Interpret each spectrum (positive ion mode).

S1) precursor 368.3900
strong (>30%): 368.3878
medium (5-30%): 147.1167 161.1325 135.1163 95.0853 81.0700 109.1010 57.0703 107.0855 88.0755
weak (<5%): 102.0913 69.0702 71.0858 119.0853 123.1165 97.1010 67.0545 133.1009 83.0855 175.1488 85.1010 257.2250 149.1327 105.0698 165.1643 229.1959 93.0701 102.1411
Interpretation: Ion formula C24H50NO+; adduct and structure open. A better scan would help confirm this. RT = 7.4 min.
Assigned peaks: 368.3878 C24H50NO+ (precursor); 165.1643 C12H21+; 149.1327 C11H17+; 135.1163 C10H15+; 123.1165 C9H15+; 109.1010 C8H13+; 107.0855 C8H11+; 102.0913 C5H12NO+; 97.1010 C7H13+; 95.0853 C7H11+; 93.0701 C7H9+; 88.0755 C4H10NO+; 85.1010 C6H13+; 83.0855 C6H11+; 81.0700 C6H9+; 71.0858 C5H11+; 69.0702 C5H9+; 67.0545 C5H7+; 57.0703 C4H9+

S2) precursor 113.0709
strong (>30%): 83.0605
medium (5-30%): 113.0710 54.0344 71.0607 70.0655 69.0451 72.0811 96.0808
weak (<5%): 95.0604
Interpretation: Likely formula C5H8N2O ([M+H]+, ion C5H9N2O+). RT = 7.4 min.
Assigned peaks: 113.0710 C5H9N2O+ (precursor); 95.0604 C5H7N2+ (H2O lost); 83.0605 C4H7N2+ (CH2O lost); 71.0607 C3H7N2+ (C2H2O lost); 70.0655 C4H8N+ (HNCO lost); 69.0451 C3H5N2+ (C2H4O lost); 54.0344 C3H4N+ (C2H5NO lost)

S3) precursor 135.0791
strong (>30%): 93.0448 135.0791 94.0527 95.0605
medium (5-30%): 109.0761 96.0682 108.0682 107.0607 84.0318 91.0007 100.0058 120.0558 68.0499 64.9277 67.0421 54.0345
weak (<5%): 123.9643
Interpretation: Precursor loses HCN to 108.0682. Fragments with one fitting formula: 107.0607 C6H7N2+, 95.0605 C5H7N2+, 93.0448 C5H5N2+, 68.0499 C4H6N+. RT = 7.4 min

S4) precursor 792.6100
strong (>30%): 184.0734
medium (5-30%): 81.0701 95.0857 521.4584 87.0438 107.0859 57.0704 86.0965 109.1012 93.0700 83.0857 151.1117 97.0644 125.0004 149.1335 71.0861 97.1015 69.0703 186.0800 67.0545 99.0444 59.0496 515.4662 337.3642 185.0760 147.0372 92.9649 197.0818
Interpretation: Fragments with one fitting formula: 109.1012 C8H13+, 107.0859 C8H11+, 99.0444 C5H7O2+, 97.1015 C7H13+, 95.0857 C7H11+, 93.0700 C7H9+, 87.0438 C4H7O2+, 86.0965 C5H12N+, 83.0857 C6H11+, 81.0701 C6H9+, 71.0861 C5H11+, 69.0703 C5H9+, 67.0545 C5H7+, 59.0496 C3H7O+, 57.0704 C4H9+. RT = 7.4 min

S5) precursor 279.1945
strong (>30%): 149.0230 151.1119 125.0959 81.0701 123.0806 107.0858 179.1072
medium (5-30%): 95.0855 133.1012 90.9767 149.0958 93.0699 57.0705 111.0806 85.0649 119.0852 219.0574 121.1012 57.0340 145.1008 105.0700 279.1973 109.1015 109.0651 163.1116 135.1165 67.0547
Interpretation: Ion formula C17H27O3+; adduct and structure open. RT = 7.4 min.
Assigned peaks: 279.1973 C17H27O3+ (precursor); 179.1072 C11H15O2+; 163.1116 C11H15O+; 151.1119 C10H15O+; 149.0958 C10H13O+; 145.1008 C11H13+; 135.1165 C10H15+; 119.0852 C9H11+; 111.0806 C7H11O+; 109.1015 C8H13+; 109.0651 C7H9O+; 107.0858 C8H11+; 105.0700 C8H9+; 95.0855 C7H11+; 93.0699 C7H9+; 85.0649 C5H9O+; 81.0701 C6H9+; 67.0547 C5H7+; 57.0705 C4H9+; 57.0340 C3H5O+

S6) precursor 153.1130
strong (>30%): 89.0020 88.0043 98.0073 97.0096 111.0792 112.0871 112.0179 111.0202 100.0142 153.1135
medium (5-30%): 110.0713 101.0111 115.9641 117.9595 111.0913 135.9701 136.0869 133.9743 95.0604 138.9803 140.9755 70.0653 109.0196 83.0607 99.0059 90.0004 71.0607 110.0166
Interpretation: Ion formula probably C7H13N4+. RT = 7.5 min

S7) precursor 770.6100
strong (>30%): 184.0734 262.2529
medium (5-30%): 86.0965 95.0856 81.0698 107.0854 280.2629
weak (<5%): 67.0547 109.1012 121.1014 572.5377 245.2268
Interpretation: Fragments with one fitting formula: 107.0854 C8H11+, 95.0856 C7H11+, 86.0965 C5H12N+, 81.0698 C6H9+. RT = 7.5 min

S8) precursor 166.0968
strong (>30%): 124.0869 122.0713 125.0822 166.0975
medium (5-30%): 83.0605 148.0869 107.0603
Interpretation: Likely formula C8H11N3O ([M+H]+, ion C8H12N3O+). RT = 7.5 min.
Assigned peaks: 166.0975 C8H12N3O+ (precursor); 148.0869 C8H10N3+ (H2O lost); 124.0869 C6H10N3+ (C2H2O lost); 122.0713 C6H8N3+ (C2H4O lost); 107.0603 C6H7N2+ (C2H5NO lost); 83.0605 C4H7N2+ (C4H5NO lost)
Structure candidates for C8H11N3O [M+H]+, most likely first: N-[(2-methylpyrimidin-4-yl)methyl]acetamide, CC(=O)NCc1ccnc(C)n1: 0.05; CC(=O)Cc1cnc(C)nc1N (in silico): 0.05; Cc1ncc(CCC=O)c(N)n1 (in silico): 0.03; not listed: 0.87

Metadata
Organism or sample type: Homo sapiens
Instrument: Q Exactive
Run details: method: C18 positive ESI, Q Exactive; material: vagina; clinical group: healthy; extract: ethanol-water (9:1)
Title: Amerindians UrbanizationGradient
MassIVE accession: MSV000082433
